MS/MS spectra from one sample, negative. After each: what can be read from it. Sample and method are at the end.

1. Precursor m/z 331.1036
peaks = [(110.001, 8), (124.017, 5), (125.025, 30, "C6H5O3-"), (137.996, 9), (139.004, 4), (149.996, 5), (153.019, 100, "C7H5O4- (C7H14O5 lost)"), (154.026, 5), (167.035, 9, "C8H7O4- (C6H12O5 lost)"), (168.007, 14, "C7H4O5-•"), (168.043, 56, "C8H8O4-•"), (169.014, 19, "C7H5O5- (C7H14O4 lost)"), (169.051, 11, "C8H9O4- (C6H10O5 lost)"), (271.047, 4, "C11H11O8- (C3H8O lost)")]
Assignment: Tentatively Koaburaside, COc1cc(OC2OC(CO)C(O)C(O)C2O)cc(OC)c1O or a related isomer (C14H20O9, [M-H]-). Likely class: Organooxygen compounds. Collision energy 27.5.
Possible structures for C14H20O9 [M-H]- (probability): 41% Koaburaside, COc1cc(OC2OC(CO)C(O)C(O)C2O)cc(OC)c1O; 7% Leonuriside A, COc1cc(O)cc(OC)c1OC1OC(CO)C(O)C(O)C1O; 52% other

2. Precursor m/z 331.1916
peaks = [(81.035, 6, "C5H5O-"), (109.066, 3), (111.045, 6, "C6H7O2-"), (124.017, 7), (125.025, 4), (151.077, 45, "C9H11O2- (C11H16O2 lost)"), (152.012, 20, "C7H4O4-•"), (177.056, 2), (194.059, 12, "C10H10O4-•"), (195.066, 100, "C10H11O4- (C10H16 lost)"), (196.070, 5), (331.191, 28, "C20H27O4- (precursor)")]
Assignment: Tentatively CC(C)=CCCC(C)=CCOc1cc(O)c(C(=O)C(C)C)c(O)c1 or a related isomer (C20H28O4, [M-H]-). Likely class: Organooxygen compounds. Collision energy 27.5.
Possible structures for C20H28O4 [M-H]- (probability): 26% CC(C)=CCCC(C)=CCOc1cc(O)cc(O)c1C(=O)C(C)C; 20% CC(C)=CCCC(C)=CCOc1cc(O)c(C(=O)C(C)C)c(O)c1; 7% CCCC(=O)c1c(O)cc(O)cc1OCC=C(C)CCC=C(C)C; 47% other

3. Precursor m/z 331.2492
peaks = [(58.006, 1), (125.097, 2, "C8H13O-"), (127.113, 7, "C8H15O-"), (143.108, 1, "C8H15O2- (C10H20O3 lost)"), (155.108, 2, "C9H15O2- (C9H20O3 lost)"), (157.123, 4, "C9H17O2- (C9H18O3 lost)"), (171.103, 3, "C9H15O3- (C9H20O2 lost)"), (187.134, 1, "C10H19O3- (C8H16O2 lost)"), (201.113, 2, "C10H17O4- (C8H18O lost)"), (295.228, 2, "C18H31O3- (2 H2O lost)"), (311.223, 1), (313.239, 9, "C18H33O4- (H2O lost)"), (329.233, 4), (331.249, 100, "C18H35O5- (precursor)")]
Assignment: Ion C18H35O5-, likely [M-H]- of C18H36O5; structure open. Likely class: Fatty Acyls. Collision energy 27.5.
Possible structures for C18H36O5 [M-H]- (probability): 30% Isophloionolic acid, O=C(O)CCCCCCCC(O)C(O)CCCCCCCCO; 19% 9,10,11-trihydroxyoctadecanoic acid, CCCCCCCC(O)C(O)C(O)CCCCCCCC(=O)O; 3% 9,10,13-trihydroxystearic acid, CCCCCC(O)CCC(O)C(O)CCCCCCCC(=O)O; 48% other

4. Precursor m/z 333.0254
peaks = [(93.035, 30), (109.030, 43), (125.024, 100), (137.025, 98, "C7H5O3- (C8H4O6 lost)"), (151.004, 53), (152.011, 28, "C7H4O4-•"), (165.019, 28, "C8H5O4- (C7H4O5 lost)"), (178.999, 35), (217.050, 41, "C12H9O4- (C3O5 lost)"), (221.046, 38), (245.046, 75, "C13H9O5- (C2O4 lost)"), (247.025, 62, "C12H7O6- (C3H2O3 lost)"), (289.036, 63, "C14H9O7- (CO2 lost)"), (315.053, 35)]
Assignment: Ion C15H9O9-, likely [M-H]- of C15H10O9; structure open. Collision energy 27.5.

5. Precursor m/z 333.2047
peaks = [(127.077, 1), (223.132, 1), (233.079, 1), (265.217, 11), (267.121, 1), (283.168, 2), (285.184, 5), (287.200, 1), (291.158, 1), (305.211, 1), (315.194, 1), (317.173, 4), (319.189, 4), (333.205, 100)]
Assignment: Precursor loses CH2O2 to 287.200. By mass alone: 127.077 C7H11O2-. Formula: undetermined. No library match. Collision energy 27.5.

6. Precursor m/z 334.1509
peaks = [(59.014, 100, "C2H3O2-"), (71.014, 79, "C3H3O2-"), (73.029, 21, "C3H5O2-"), (85.030, 36, "C4H5O2-"), (89.024, 54, "C3H5O3-"), (101.025, 53, "C4H5O3-"), (112.041, 30, "C5H6NO2-"), (113.024, 42, "C5H5O3-"), (119.035, 17, "C4H7O4-"), (120.996, 83), (125.082, 14), (133.986, 13), (161.046, 38, "C6H9O5- (C8H15NO3 lost)"), (224.004, 14)]
Assignment: Ion C14H24NO8-, likely [M+HCOO]- of C13H23NO6; structure open. Collision energy 27.5.

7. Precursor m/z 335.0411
peaks = [(96.960, 23), (111.009, 2), (139.004, 3), (140.012, 4), (168.007, 6), (183.030, 100, "C8H7O5- (C7H4O4 lost)"), (184.033, 4)]
Assignment: Tentatively COC(=O)c1cc(O)c(O)c(OC(=O)c2cc(O)c(O)c(O)c2)c1 or a related isomer (C15H12O9, [M-H]-). Likely class: Depsides and depsidones. Collision energy 27.5.
Possible structures for C15H12O9 [M-H]- (probability): 23% COC(=O)c1cc(O)c(O)c(OC(=O)c2cc(O)c(O)c(O)c2)c1; 7% COC(=O)c1cc(O)c(OC(=O)c2cc(O)c(O)c(O)c2)c(O)c1 (in silico); 70% other

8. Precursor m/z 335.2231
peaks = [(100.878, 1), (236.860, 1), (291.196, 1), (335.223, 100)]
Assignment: Composition C20H31O4-; not identified further. Collision energy 27.5.

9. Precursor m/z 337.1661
peaks = [(111.045, 2), (123.082, 3), (125.025, 4, "C6H5O3-"), (153.020, 9, "C7H5O4- (C11H20O2 lost)"), (179.071, 7, "C10H11O3- (C8H14O3 lost)"), (181.051, 3), (182.022, 10), (195.066, 35, "C10H11O4- (C8H14O2 lost)"), (196.071, 2), (207.067, 5, "C11H11O4- (C7H14O2 lost)"), (223.061, 14, "C11H11O5- (C7H14O lost)"), (224.069, 100, "C11H12O5-•"), (225.074, 6), (337.166, 61, "C18H25O6- (precursor)")]
Assignment: Tentative composition C18H25O6-. Collision energy 27.5.

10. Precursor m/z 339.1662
peaks = [(59.014, 100, "C2H3O2-"), (71.014, 7, "C3H3O2-"), (101.025, 5, "C4H5O3-"), (158.049, 3), (159.056, 8), (161.046, 4), (173.072, 11), (176.012, 2), (177.019, 15, "C9H5O4- (C5H22O5 lost)"), (177.067, 4), (191.083, 4), (205.062, 16), (219.078, 13), (279.145, 6, "C12H23O7- (C2H4O2 lost)")]
Assignment: Ion C14H27O9-, likely [M+CH3COO]- of C12H24O7; structure open. Collision energy 27.5.

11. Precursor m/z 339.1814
peaks = [(57.034, 8, "C3H5O-"), (97.066, 17, "C6H9O-"), (111.082, 20, "C7H11O-"), (123.082, 12, "C8H11O-"), (125.097, 100, "C8H13O-"), (135.082, 7, "C9H11O-"), (159.103, 10, "C8H15O3- (C10H12O3 lost)"), (163.040, 15, "C9H7O3- (C9H20O3 lost)"), (187.098, 38, "C9H15O4- (C9H12O2 lost)"), (197.082, 7, "C10H13O4- (C8H14O2 lost)"), (225.113, 15, "C12H17O4- (C6H10O2 lost)"), (309.077, 27), (324.099, 16), (339.181, 41, "C18H27O6- (precursor)")]
Assignment: Ion C18H27O6-, likely [M-H]- of C18H28O6; structure open. Collision energy 27.5.
Possible structures for C18H28O6 [M-H]- (probability): 14% 1,11-dioxacycloicosane-2,5,12,15-tetrone, O=C1CCCCCOC(=O)CCC(=O)CCCCCOC(=O)CC1; 11% O=C1CCCCCCCC(=O)OC(=O)CCCCCCCC(=O)O1 (in silico); 5% CC1OC2CCCCC2OC(=O)C(C)OC2CCCCC2OC1=O; 5% 1,11-dioxacycloicosane-2,4,12,14-tetrone, O=C1CCCCCCOC(=O)CC(=O)CCCCCCOC(=O)C1; 65% other

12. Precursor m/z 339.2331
peaks = [(163.113, 100, "C11H15O- (*c1cc(C)cc(C(C)(C)C)c1O)"), (164.116, 6), (339.233, 49, "C23H31O2- (precursor)")]
Assignment: Likely 2,2`-Methylenebis(6-tert-butyl-p-cresol), Cc1cc(Cc2cc(C)cc(C(C)(C)C)c2O)c(O)c(C(C)(C)C)c1 (C23H32O2, [M-H]-). Likely class: Benzene and substituted derivatives. Collision energy 27.5.
Possible structures for C23H32O2 [M-H]- (probability): 88% 2,2`-Methylenebis(6-tert-butyl-p-cresol), Cc1cc(Cc2cc(C)cc(C(C)(C)C)c2O)c(O)c(C(C)(C)C)c1; 12% other

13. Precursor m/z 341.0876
peaks = [(59.014, 7, "C2H3O2-"), (71.014, 5, "C3H3O2-"), (89.024, 7, "C3H5O3-"), (101.025, 2), (119.035, 2), (134.038, 2), (135.045, 91, "C8H7O2-"), (136.049, 3), (161.025, 4, "C9H5O3- (C6H12O6 lost)"), (179.035, 100, "C9H7O4- (C6H10O5 lost)"), (180.039, 5), (281.068, 3), (341.086, 10, "C15H17O9- (precursor)")]
Assignment: Likely Caffeic acid 3-glucoside, O=C(O)C=Cc1ccc(O)c(OC2OC(CO)C(O)C(O)C2O)c1 or a close isomer (C15H18O9, [M-H]-). Likely class: Organooxygen compounds. Collision energy 27.5.
Possible structures for C15H18O9 [M-H]- (probability): 10% Glucocaffeic acid, O=C(O)C=Cc1ccc(OC2OC(CO)C(O)C(O)C2O)c(O)c1; 10% Caffeic acid hexoside, O=C(C=Cc1ccc(O)c(O)c1)OC1OC(CO)C(O)C(O)C1O; 6% Caffeic acid 3-glucoside, O=C(O)C=Cc1ccc(O)c(OC2OC(CO)C(O)C(O)C2O)c1; 74% other

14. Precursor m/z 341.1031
peaks = [(134.038, 6, "C8H6O2-•"), (202.064, 9, "C12H10O3-•"), (241.051, 7, "C14H9O4- (C5H8O2 lost)"), (255.066, 20, "C15H11O4- (C4H6O2 lost)"), (256.074, 15, "C15H12O4-•"), (271.097, 9, "C16H15O4- (C3H2O2 lost)"), (283.098, 10, "C17H15O4- (C2H2O2 lost)"), (284.070, 12, "C16H12O5-•"), (311.056, 7, "C17H11O6- (C2H6 lost)"), (311.093, 16, "C18H15O5- (CH2O lost)"), (325.072, 9, "C18H13O6- (CH4 lost)"), (326.079, 15, "C18H14O6-•"), (326.116, 35), (341.103, 100, "C19H17O6- (precursor)")]
Assignment: Composition C19H17O6-; not identified further. Collision energy 27.5.

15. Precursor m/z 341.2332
peaks = [(69.035, 3, "C4H5O-"), (84.022, 8), (97.029, 3, "C5H5O2-"), (97.066, 13, "C6H9O-"), (99.045, 2, "C5H7O2-"), (171.103, 30, "C9H15O3- (C10H18O2 lost)"), (193.123, 15, "C12H17O2- (C7H16O3 lost)"), (211.135, 2, "C12H19O3- (C7H14O2 lost)"), (225.150, 21, "C13H21O3- (C6H12O2 lost)"), (243.160, 8, "C13H23O4- (C6H10O lost)"), (283.098, 2), (291.196, 3), (326.115, 2), (341.233, 100, "C19H33O5- (precursor)")]
Assignment: A weak lead: FA 18:2;O3 methyl ester, C19H34O5, [M-H]-. Collision energy 27.5.

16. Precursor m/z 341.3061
peaks = [(59.014, 5, "C2H3O2-"), (71.014, 2, "C3H3O2-"), (89.025, 3, "C3H5O3-"), (94.026, 1), (101.026, 1, "C4H5O3-"), (113.025, 2), (119.035, 1), (185.008, 5), (267.058, 1), (295.300, 2, "C20H39O- (CH2O2 lost)"), (311.960, 2), (341.306, 100, "C21H41O3- (precursor)")]
Assignment: Composition C21H41O3-; not identified further. Collision energy 27.5.

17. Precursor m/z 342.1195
peaks = [(59.014, 91, "C2H3O2-"), (70.890, 24), (71.014, 42, "C3H3O2-"), (72.975, 17), (89.025, 44, "C3H5O3-"), (101.024, 19, "C4H5O3-"), (119.035, 23, "C4H7O4-"), (135.045, 33, "C8H7O2-"), (137.061, 21, "C8H9O2-"), (145.029, 31, "C9H5O2- (C6H15NO6 lost)"), (163.040, 100, "C9H7O3- (C6H13NO5 lost)"), (180.039, 15), (181.051, 49, "C9H9O4- (C6H11NO4 lost)"), (283.047, 18, "C12H11O8- (C3H9N lost)")]
Assignment: Tentative composition C15H20NO8-. Collision energy 27.5.
Possible structures (probability): 14% N-Fructosyl tyrosine, O=C(O)C(Cc1ccc(O)cc1)NCC1(O)OC(CO)C(O)C1O as [M-H]-; 13% N-(1-deoxy-fructopyranos-1-yl)-tyrosine betaine, O=C(O)C(Cc1ccc(O)cc1)NCC1(O)OCC(O)C(O)C1O as [M-H]-; 8% COc1ccc(C=NC2C(O)OC(CO)C(O)C2O)cc1 as [M+HCOO]-; 4% O=C(O)C(Cc1ccc(O)cc1)NC1(CO)OC(CO)C(O)C1O as [M-H]-; 61% other

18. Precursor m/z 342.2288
peaks = [(57.035, 7, "C3H5O-"), (59.014, 9, "C2H3O2-"), (97.066, 24, "C6H9O-"), (107.051, 9, "C7H7O-"), (123.082, 12, "C8H11O-"), (125.097, 100, "C8H13O-"), (135.045, 50, "C8H7O2-"), (137.061, 17, "C8H9O2-"), (149.061, 10, "C9H9O2- (C9H23NO3 lost)"), (181.051, 26, "C9H9O4- (C9H23NO lost)"), (297.976, 9), (312.999, 14), (328.023, 15), (342.229, 81, "C18H32NO5- (precursor)")]
Assignment: Tentative composition C18H32NO5-. Collision energy 27.5.

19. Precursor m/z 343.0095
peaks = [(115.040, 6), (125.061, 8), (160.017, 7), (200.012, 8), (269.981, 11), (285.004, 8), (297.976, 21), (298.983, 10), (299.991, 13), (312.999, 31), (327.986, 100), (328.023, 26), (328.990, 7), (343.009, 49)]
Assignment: Tentatively COc1c(O)c(O)c2c(=O)oc3c4c(cc5c(=O)oc1c2c35)OCO4 or a related isomer (C16H8O9, [M-H]-). Likely class: Tannins. Collision energy 27.5.

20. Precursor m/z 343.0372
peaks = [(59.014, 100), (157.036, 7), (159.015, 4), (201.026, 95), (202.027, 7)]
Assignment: By mass alone: 59.014 C2H3O2-. Tentative formulas, best first: C10H16ClN2O7S- 0.12. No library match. Collision energy 27.5.

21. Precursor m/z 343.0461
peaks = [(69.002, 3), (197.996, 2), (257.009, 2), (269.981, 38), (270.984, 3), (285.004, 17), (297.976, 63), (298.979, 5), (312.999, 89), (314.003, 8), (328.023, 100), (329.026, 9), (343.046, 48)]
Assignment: [M-H]- of C17H12O8; best candidate, uncertain: COc1cc2c(=O)oc3c(OC)c(O)cc4c(=O)oc(c1OC)c2c34. Likely class: Tannins. Collision energy 27.5.
Possible structures for C17H12O8 [M-H]- (probability): 60% COc1cc2c(=O)oc3c(OC)c(O)cc4c(=O)oc(c1OC)c2c34; 6% COc1cc2oc(=O)c3c(OC)c(O)cc4oc(=O)c(c1OC)c2c43; 5% COc1c(OC)c2oc(=O)c3cc(O)c(O)c4oc(=O)c(c1C)c2c43; 3% COc1cc2c(=O)oc3c(OC)c(OC)cc4c(=O)oc(c1O)c2c34; 26% other

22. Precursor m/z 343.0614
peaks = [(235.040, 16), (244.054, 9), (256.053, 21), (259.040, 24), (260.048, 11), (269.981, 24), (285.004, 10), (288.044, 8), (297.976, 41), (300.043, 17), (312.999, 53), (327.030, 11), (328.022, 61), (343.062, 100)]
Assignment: Formula: undetermined. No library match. Collision energy 27.5.

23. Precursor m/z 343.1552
peaks = [(108.022, 6, "C6H4O2-•"), (109.030, 16, "C6H5O2-"), (111.009, 7, "C5H3O3-"), (123.009, 29), (124.017, 23, "C6H4O3-•"), (149.061, 10, "C9H9O2- (C11H14O3 lost)"), (163.076, 5, "C10H11O2- (C10H12O3 lost)"), (164.048, 6, "C9H8O3-•"), (165.056, 45, "C9H9O3- (C11H14O2 lost)"), (171.103, 16, "C9H15O3- (C11H8O2 lost)"), (191.072, 12, "C11H11O3- (C9H12O2 lost)"), (203.072, 5, "C12H11O3- (C8H12O2 lost)"), (328.132, 27, "C19H20O5-•"), (343.155, 100, "C20H23O5- (precursor)")]
Assignment: Tentatively Cinnamophilin, COc1cc(CC(C)C(C)C(=O)c2ccc(O)c(OC)c2)ccc1O or a related isomer (C20H24O5, [M-H]-). Collision energy 27.5.
Possible structures for C20H24O5 [M-H]- (probability): 42% Cinnamophilin, COc1cc(CC(C)C(C)C(=O)c2ccc(O)c(OC)c2)ccc1O; 58% other

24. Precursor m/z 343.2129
peaks = [(59.014, 7, "C2H3O2-"), (69.897, 5), (125.097, 6, "C8H13O-"), (135.045, 10, "C8H7O2-"), (171.103, 6, "C9H15O3- (C9H16O3 lost)"), (181.051, 6, "C9H9O4- (C9H22O2 lost)"), (253.051, 8), (256.074, 6), (281.212, 10, "C17H29O3- (CH2O3 lost)"), (284.070, 6), (299.223, 14, "C17H31O4- (CO2 lost)"), (325.202, 10, "C18H29O5- (H2O lost)"), (328.095, 14), (343.212, 100, "C18H31O6- (precursor)")]
Assignment: Composition C18H31O6-; not identified further. Collision energy 27.5.

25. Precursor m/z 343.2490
peaks = [(59.014, 6, "C2H3O2-"), (99.082, 12, "C6H11O-"), (108.022, 21, "C6H4O2-•"), (123.045, 12, "C7H7O2-"), (125.097, 4, "C8H13O-"), (171.103, 9, "C9H15O3- (C10H20O2 lost)"), (193.123, 18), (219.066, 16), (225.150, 24, "C13H21O3- (C6H14O2 lost)"), (243.160, 10, "C13H23O4- (C6H12O lost)"), (297.975, 4), (312.999, 7), (328.022, 6), (343.249, 100, "C19H35O5- (precursor)")]
Assignment: Ion C19H35O5-, likely [M-H]- of C19H36O5; structure open. Collision energy 27.5.

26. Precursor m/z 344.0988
peaks = [(59.014, 61, "C2H3O2-"), (71.050, 7, "C4H7O-"), (89.025, 7, "C3H5O3-"), (97.030, 11, "C5H5O2-"), (123.009, 27), (123.046, 6, "C7H7O2-"), (138.032, 19, "C7H6O3-•"), (139.040, 100, "C7H7O3-"), (165.056, 6, "C9H9O3- (C5H9NO6 lost)"), (183.066, 8, "C9H11O4- (C5H7NO5 lost)"), (201.026, 28, "C4H9O9- (C10H9N lost)"), (202.028, 21, "C11H6O4-•"), (202.987, 12), (203.023, 7)]
Assignment: Ion C14H18NO9-, likely [M-H]- of C14H19NO9; structure open. Collision energy 27.5.
Possible structures for C14H19NO9 [M-H]- (probability): 44% O=C(Cc1cc(O)c(O)c(O)c1)NC1OC(CO)C(O)C(O)C1O; 56% other

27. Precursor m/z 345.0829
peaks = [(111.009, 2), (123.009, 3), (139.004, 3), (140.012, 3), (153.019, 2), (166.998, 4), (168.007, 6), (168.043, 4), (182.022, 9), (183.030, 100, "C8H7O5- (C6H10O5 lost)"), (184.033, 4), (345.083, 30, "C14H17O10- (precursor)")]
Assignment: Tentatively COC(=O)c1cc(O)c(O)c(OC2OC(CO)C(O)C(O)C2O)c1 or a related isomer (C14H18O10, [M-H]-). Collision energy 27.5.

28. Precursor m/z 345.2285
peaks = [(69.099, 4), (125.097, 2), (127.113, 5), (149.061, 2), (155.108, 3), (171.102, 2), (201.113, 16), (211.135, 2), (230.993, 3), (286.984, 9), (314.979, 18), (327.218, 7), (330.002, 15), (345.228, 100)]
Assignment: Ion C18H33O6-, likely [M-H]- of C18H34O6; structure open. Collision energy 27.5.

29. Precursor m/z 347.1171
peaks = [(79.958, 2), (96.960, 100, "HO4S-"), (347.117, 50, "C15H23O7S- (precursor)")]
Assignment: Ion C15H23O7S-, likely [M-H]- of C15H24O7S; structure open. Collision energy 27.5.

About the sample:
Species named by the depositors: Callistemon rigidus
MS platform: Q Exactive
Project: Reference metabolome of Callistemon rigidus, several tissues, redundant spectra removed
